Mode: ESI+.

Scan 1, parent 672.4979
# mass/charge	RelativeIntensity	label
211.205	1
283.226	2	C17H31O3+
285.242	40	C17H33O3+
309.242	1
311.260	8
362.245	3
388.262	23	C20H39NO4P+
390.282	1
408.259	1
462.298	1
509.449	2
531.476	17	C35H63O3+ loss of C2H8NO4P
672.495	100	C37H71NO7P+ (precursor)
Result: A weak lead: PE O-32:3, C37H70NO7P, [M+H]+. (p = 0.66). Retention time: 6.1 min.

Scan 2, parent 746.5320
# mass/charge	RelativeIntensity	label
184.073	6	C5H15NO4P+
185.076	1
310.274	3	C19H36NO2+
311.257	1	C19H35O3+
313.272	1
339.289	19	C21H39O3+
361.277	1
362.245	4
385.274	11	C25H37O3+
386.246	1
408.254	1	C26H34NO3+
506.291	1
508.285	1
548.479	1
561.524	1	C37H69O3+ loss of C3H8NO6P
605.493	5
687.424	2
728.502	1
746.535	100	C40H77NO9P+ (precursor)
Result: A weak lead: PS O-34:2, C40H76NO9P, [M+H]+. (p = 0.56). Retention time: 6.1 min.

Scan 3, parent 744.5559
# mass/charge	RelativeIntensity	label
184.073	14	C5H15NO4P+
263.242	1
285.242	8	C17H33O3+
311.259	3	C19H35O3+
313.275	1
337.274	6	C21H37O3+
546.524	1	C36H68NO2+ loss of C5H11O6P
547.471	14	C35H63O4+ loss of C6H16NO4P
564.528	2
565.488	5
601.539	1
603.536	3	C39H71O4+ loss of C2H8NO4P
685.422	4
726.585	5
742.177	1
744.556	100	C41H79NO8P+ (precursor)
Result: Best ion formula, uncertain: C41H79NO8P+. This scan alone may not settle the call. (p = 0.72). Retention time: 6.1 min.

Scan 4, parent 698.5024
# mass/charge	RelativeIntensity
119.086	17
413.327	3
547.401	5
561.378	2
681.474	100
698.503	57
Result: Best ion formula, uncertain: C39H71NO7P+. What was isolated is the M+2 isotope of that ion. (p = 0.73). Retention time: 6.2 min.

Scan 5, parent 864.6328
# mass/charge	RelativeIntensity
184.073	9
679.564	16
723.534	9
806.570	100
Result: Best ion formula, uncertain: C46H88NO13+. What was isolated is the M+2 isotope of that ion. (p = 0.56). Retention time: 6.2 min.

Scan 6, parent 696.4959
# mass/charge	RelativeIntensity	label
107.082	1
121.105	1
215.177	2
231.177	1
292.316	1
305.292	1
307.227	25	C19H31O3+
309.250	1
339.288	1
339.301	1
390.276	20	C20H41NO4P+
430.233	5	C21H37NO6P+
549.486	2	C35H65O4+ loss of C4H6NO3P
553.492	3
555.487	21	C34H68O3P+ loss of C5H3NO4
581.533	5
678.472	2
679.482	1
696.495	100	C39H71NO7P+ (precursor)
Result: Best ion formula, uncertain: C39H71NO7P+. Class: Glycerophospholipids. (p = 0.87). Retention time: 6.2 min.

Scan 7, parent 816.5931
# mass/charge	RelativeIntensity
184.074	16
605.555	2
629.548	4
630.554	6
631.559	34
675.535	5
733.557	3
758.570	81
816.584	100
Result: Best ion formula, uncertain: C48H83NO7P+. This scan alone may not settle the call. Retention time: 6.3 min.

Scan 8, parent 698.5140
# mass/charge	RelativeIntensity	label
135.117	1
237.222	1
290.280	1
292.302	1
303.273	1
309.242	23	C19H33O3+
311.258	27	C19H35O3+
313.275	1
337.273	1
362.243	1
388.259	17	C20H39NO4P+
390.278	13	C20H41NO4P+
432.251	1	C21H39NO6P+
434.267	2	C21H41NO6P+
462.301	1
557.494	17	C37H65O3+ loss of C2H8NO4P
680.504	2	C39H71NO6P+ loss of H2O
696.290	1
698.513	100	C39H73NO7P+ (precursor)
Result: A weak lead: PE O-34:4, C39H72NO7P, [M+H]+. (p = 0.51). Retention time: 6.3 min.

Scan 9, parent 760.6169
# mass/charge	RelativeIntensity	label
124.999	4
184.073	100	C5H15NO4P+
185.076	47
186.078	21
376.262	3
385.274	6	C25H37O3+
758.151	9
Result: Best ion formula, uncertain: C43H87NO7P+. This scan alone may not settle the call. (p = 0.54). Retention time: 6.4 min.

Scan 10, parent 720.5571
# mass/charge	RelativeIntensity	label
184.073	33	C5H15NO4P+
285.243	35	C17H33O3+
313.275	40	C19H37O3+
523.473	75	C33H63O4+ loss of C6H16NO4P
541.484	20	C33H65O5+ loss of C6H14NO3P
579.530	2
703.534	4
718.259	2
720.555	100	C39H79NO8P+ (precursor)
Result: Best ion formula, uncertain: C39H79NO8P+. This scan alone may not settle the call. (p = 0.68). Retention time: 6.5 min.

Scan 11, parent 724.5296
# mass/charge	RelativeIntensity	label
335.257	6	C21H35O3+
337.273	18	C21H37O3+
339.289	33	C21H39O3+
386.245	18
388.260	10
390.275	3	C20H41NO4P+
460.282	2	C23H43NO6P+
462.296	3	C23H45NO6P+
583.508	22	C39H67O3+ loss of C2H8NO4P
706.515	2	C41H73NO6P+ loss of H2O
722.220	1
724.527	100	C41H75NO7P+ (precursor)
Result: A weak lead: PE O-36:5, C41H74NO7P, [M+H]+. (p = 0.64). Retention time: 6.5 min.

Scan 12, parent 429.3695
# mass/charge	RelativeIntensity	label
71.088	2
85.105	1
95.094	1
149.094	4
159.118	1
160.091	2
163.111	4	C11H15O+
165.090	15	C10H13O2+
173.123	1
177.092	3	C11H13O2+
187.116	2
189.089	2	C12H13O2+
205.117	2
215.149	1
219.132	1
275.208	2
289.214	2	C19H29O2+ loss of C10H20
303.220	2
317.251	2
401.348	8
429.371	100	C29H49O2+ (precursor)
Result: Best ion formula, uncertain: C29H49O2+. This scan alone may not settle the call. (p = 0.72). Retention time: 6.6 min.

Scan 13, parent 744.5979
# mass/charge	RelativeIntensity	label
252.269	4	C17H34N+
264.269	21	C18H34N+
282.279	3
300.290	2
534.525	10	C35H68NO2+
546.525	44	C36H68NO2+ loss of C6H14O7
548.541	6	C36H70NO2+ loss of C6H12O7
564.536	54	C36H70NO3+ loss of C6H12O6
582.546	6	C36H72NO4+ loss of C6H10O5
603.526	13
726.589	100	C42H80NO8+ loss of H2O
744.594	39	C42H82NO9+ (precursor)
Result: A weak lead: HexCer 36:1;O3, C42H81NO9, [M+H]+. (p = 0.54). Retention time: 6.6 min.

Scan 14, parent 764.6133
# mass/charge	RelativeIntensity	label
164.008	1
184.073	11	C5H15NO4P+
388.314	1
546.536	1
567.568	1
579.534	8	C37H71O4+ loss of C5H16NO4P
623.503	19	C34H72O7P+ loss of C8H15NO
706.537	5	C38H77NO8P+ loss of C4H10
721.479	2
729.598	3
747.609	1
764.613	100	C42H87NO8P+ (precursor)
Result: A weak lead: PC O-34:0;O, C42H86NO8P, [M+H]+. (p = 0.62). Retention time: 6.6 min.

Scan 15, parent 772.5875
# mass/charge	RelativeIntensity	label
184.073	20	C5H15NO4P+
263.239	1
311.258	2	C19H35O3+
313.274	7	C19H37O3+
337.274	5	C21H37O3+
339.290	3	C21H39O3+
575.504	13	C37H67O4+ loss of C6H16NO4P
592.558	1
593.513	4	C37H69O5+ loss of C6H14NO3P
713.454	1
754.611	2
755.569	1
770.123	1
772.586	100	C43H83NO8P+ (precursor)
Result: Best ion formula, uncertain: C43H83NO8P+. This scan alone may not settle the call. (p = 0.72). Retention time: 6.7 min.

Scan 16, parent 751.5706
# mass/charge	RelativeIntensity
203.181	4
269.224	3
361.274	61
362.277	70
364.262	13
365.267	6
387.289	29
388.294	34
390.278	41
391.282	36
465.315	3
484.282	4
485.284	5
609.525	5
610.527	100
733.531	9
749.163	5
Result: Best ion formula, uncertain: C40H81NO9P+. What was isolated is the M+1 isotope of that ion. (p = 0.59). Retention time: 6.8 min.

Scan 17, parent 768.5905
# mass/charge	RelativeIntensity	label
184.074	17	C5H15NO4P+
627.536	35	C41H71O4+ loss of C3H12NO3P
760.584	13
768.585	100	C44H83NO7P+ (precursor)
Result: C44H83NO7P+; most likely C44H82NO7P as [M+H]+. No structure assigned. (p = 0.75). Retention time: 6.8 min.

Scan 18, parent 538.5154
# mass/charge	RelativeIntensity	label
147.064	4
252.269	6	C17H34N+
264.268	68	C18H34N+
281.052	15
282.051	9
282.277	8	C18H36NO+
283.050	25
328.965	5
343.020	3
415.035	2
417.034	10
490.499	5	C33H64NO+ loss of CH4O2
502.500	10	C34H64NO+ loss of 2 H2O
505.109	19
520.510	100	C34H66NO2+ loss of H2O
521.138	14
538.519	22	C34H68NO3+ (precursor)
Result: A weak lead: Cer 34:1;O2, C34H67NO3, [M+H]+. (p = 0.61). Retention time: 6.9 min.

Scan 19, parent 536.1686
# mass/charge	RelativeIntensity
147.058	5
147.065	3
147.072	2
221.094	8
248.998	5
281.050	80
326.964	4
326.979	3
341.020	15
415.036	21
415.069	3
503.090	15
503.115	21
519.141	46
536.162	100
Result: Reads as siloxane background ion. (p = 0.95). Retention time: 6.9 min.

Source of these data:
Source: Mus musculus
Study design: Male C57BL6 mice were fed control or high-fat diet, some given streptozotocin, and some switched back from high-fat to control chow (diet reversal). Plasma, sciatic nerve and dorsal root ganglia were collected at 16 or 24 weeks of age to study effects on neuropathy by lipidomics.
Time: 16 weeks of age
Strain: C57BL/6
Treatment: high-fat diet plus streptozotocin
Material: sciatic nerve
Project: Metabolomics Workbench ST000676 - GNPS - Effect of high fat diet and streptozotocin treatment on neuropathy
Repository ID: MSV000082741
